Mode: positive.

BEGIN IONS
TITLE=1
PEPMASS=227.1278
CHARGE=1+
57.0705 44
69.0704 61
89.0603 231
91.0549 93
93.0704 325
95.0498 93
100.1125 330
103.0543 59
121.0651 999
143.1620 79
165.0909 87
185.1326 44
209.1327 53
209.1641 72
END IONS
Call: [M+H]+ of C12H18O4; best candidate, uncertain: 2-[2-(2-phenoxyethoxy)ethoxy]ethanol, OCCOCCOCCOc1ccccc1. Likely class: Phenol ethers. Estimated probability 0.62. Retention 604 s.
Fragment ions: 165.0909 C10H13O2+ (loss of C2H6O2) | 121.0651 C8H9O+ | 103.0543 C8H7+ | 95.0498 C6H7O+ | 93.0704 C7H9+ | 91.0549 C7H7+ | 89.0603 C4H9O2+ | 69.0704 C5H9+ | 57.0705 C4H9+
Ranked candidates for C12H18O4 [M+H]+: 2-[2-(2-phenoxyethoxy)ethoxy]ethanol, OCCOCCOCCOc1ccccc1: 0.62 | other: 0.38

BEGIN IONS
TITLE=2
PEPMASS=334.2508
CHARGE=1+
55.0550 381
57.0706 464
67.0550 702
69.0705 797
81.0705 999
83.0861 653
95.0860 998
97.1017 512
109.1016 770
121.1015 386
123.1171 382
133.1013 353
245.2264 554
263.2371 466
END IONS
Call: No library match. No formula scored well. Small ions: 133.1013 C10H13+, 123.1171 C9H15+, 121.1015 C9H13+, 109.1016 C8H13+, 97.1017 C7H13+, 95.0860 C7H11+, 83.0861 C6H11+, 81.0705 C6H9+, 69.0705 C5H9+. Retention 605 s.

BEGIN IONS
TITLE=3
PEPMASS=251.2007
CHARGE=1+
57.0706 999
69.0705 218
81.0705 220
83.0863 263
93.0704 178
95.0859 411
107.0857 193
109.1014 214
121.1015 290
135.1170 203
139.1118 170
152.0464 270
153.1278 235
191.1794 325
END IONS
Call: Ion C16H27O2+, likely [M+H]+ of C16H26O2; structure open. Estimated probability 0.85. Retention 606 s.
Fragment ions: 191.1794 C14H23+ (loss of C2H4O2) | 153.1278 C10H17O+ (loss of C6H10O) | 139.1118 C9H15O+ | 135.1170 C10H15+ | 121.1015 C9H13+ | 109.1014 C8H13+ | 107.0857 C8H11+ | 95.0859 C7H11+ | 93.0704 C7H9+ | 83.0863 C6H11+ | 81.0705 C6H9+ | 69.0705 C5H9+ | 57.0706 C4H9+
Ranked candidates for C16H26O2 [M+H]+: Sclareolide, CC1(C)CCCC2(C)C1CCC1(C)OC(=O)CC12: 0.16 | 3E,8Z,11Z-Tetradecatrienyl acetate, CCC=CCC=CCCCC=CCCOC(C)=O: 0.05 | [(2E)-3,7-dimethylnona-2,6-dienyl] (E)-2-methylbut-2-enoate, CC=C(C)C(=O)OCC=C(C)CCC=C(C)CC: 0.05 | other: 0.74

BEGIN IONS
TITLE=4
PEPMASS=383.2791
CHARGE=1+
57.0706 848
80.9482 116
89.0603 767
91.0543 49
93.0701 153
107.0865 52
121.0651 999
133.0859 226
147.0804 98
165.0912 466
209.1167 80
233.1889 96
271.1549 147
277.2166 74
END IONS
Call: Likely Triton X-45(n=4), CC(C)(C)CC(C)(C)c1ccc(OCCOCCOCCOCCO)cc1 (C22H38O5, [M+H]+). Likely class: Benzene and substituted derivatives. Estimated probability 0.76. Retention 604 s.
Fragment ions: 277.2166 C18H29O2+ (*CCOCCOc1ccc(C(C)(C)CC(C)(C)C)cc1) | 271.1549 C14H23O5+ (*c1ccc(OCCOCCOCCOCCO)cc1) | 165.0912 C10H13O2+ | 147.0804 C10H11O+ | 121.0651 C8H9O+ | 107.0865 C8H11+ | 93.0701 C7H9+ | 91.0543 C7H7+ | 57.0706 C4H9+ (*C(C)(C)C)
Ranked candidates for C22H38O5 [M+H]+: Triton X-45(n=4), CC(C)(C)CC(C)(C)c1ccc(OCCOCCOCCOCCO)cc1: 0.76 | other: 0.24

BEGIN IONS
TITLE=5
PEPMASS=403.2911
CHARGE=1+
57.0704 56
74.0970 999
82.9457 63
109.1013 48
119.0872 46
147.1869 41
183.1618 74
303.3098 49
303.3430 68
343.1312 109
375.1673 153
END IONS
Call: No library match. No formula scored well. Small ions: 74.0970 C4H12N+, 57.0704 C4H9+. Retention 607 s.

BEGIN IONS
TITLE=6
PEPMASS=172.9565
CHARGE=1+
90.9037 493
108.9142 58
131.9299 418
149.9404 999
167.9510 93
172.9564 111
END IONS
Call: Reads as inorganic or metal-containing ion. Estimated probability 0.80. Retention 606 s.

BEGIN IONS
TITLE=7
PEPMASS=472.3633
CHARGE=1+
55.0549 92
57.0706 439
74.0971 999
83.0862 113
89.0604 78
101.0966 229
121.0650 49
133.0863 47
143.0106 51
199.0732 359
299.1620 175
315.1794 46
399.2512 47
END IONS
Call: Tentative composition C26H50NO6+. The call may need more than this one scan. Estimated probability 0.59. Retention 603 s.
Fragment ions: 121.0650 C8H9O+ | 101.0966 C6H13O+ | 83.0862 C6H11+ | 74.0971 C4H12N+ | 57.0706 C4H9+ | 55.0549 C4H7+

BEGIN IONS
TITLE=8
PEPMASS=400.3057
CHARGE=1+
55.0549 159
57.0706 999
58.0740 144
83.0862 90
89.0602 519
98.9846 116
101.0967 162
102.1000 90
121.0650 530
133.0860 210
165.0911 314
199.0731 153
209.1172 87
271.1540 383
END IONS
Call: Tentatively Triton X-45(n=4), CC(C)(C)CC(C)(C)c1ccc(OCCOCCOCCOCCO)cc1 or a related isomer (C22H38O5, [M+NH4]+). Estimated probability 0.51. Retention 604 s.
Fragment ions: 271.1540 C14H23O5+ | 209.1172 C12H17O3+ | 165.0911 C10H13O2+ | 121.0650 C8H9O+ | 101.0967 C6H13O+ | 83.0862 C6H11+ | 57.0706 C4H9+ | 55.0549 C4H7+
Ranked candidates for C22H38O5 [M+NH4]+: Triton X-45(n=4), CC(C)(C)CC(C)(C)c1ccc(OCCOCCOCCOCCO)cc1: 0.34 | other: 0.66

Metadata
Source given for the study: environmental samples
Instrument: Q Exactive
This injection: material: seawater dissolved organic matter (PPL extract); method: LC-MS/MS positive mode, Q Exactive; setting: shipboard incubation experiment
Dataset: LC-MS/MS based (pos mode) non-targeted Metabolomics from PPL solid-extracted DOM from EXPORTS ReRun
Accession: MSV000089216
